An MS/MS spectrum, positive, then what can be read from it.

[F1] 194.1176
56.0498 147 C3H6N+ (loss of C8H10O2)
58.0654 118 C3H8N+ (loss of C8H8O2)
59.0494 874 C3H7O+ (loss of C8H9NO)
62.9292 169
70.0652 88 C4H8N+ (loss of C7H8O2)
71.0730 443
72.0808 891 C4H10N+ (loss of C7H6O2)
91.0543 999 C7H7+ (loss of C4H9NO2)
98.9842 95
107.0491 287 C7H7O+ (loss of C4H9NO)
123.0110 164
129.0698 378 C10H9+ (loss of CH7NO2)
130.0652 646 C9H8N+ (loss of C2H8O2)
135.0441 454 C8H7O2+ (loss of C3H9N)
147.0805 510 C10H11O+ (loss of CH5NO)
158.0601 330
176.0707 177
189.8812 97
Interpretation: Best ion formula, uncertain: C11H16NO2+. The call may need more than this one scan. Retention time: 22.6 min.

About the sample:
Sample origin: Escherichia coli
Instrument: Exactive (Thermo Scientific)
Study: MetaboLights MTBLS464 - GNPS Untargeted Metabolomics To Ascertain Antibiotic Modes of Action
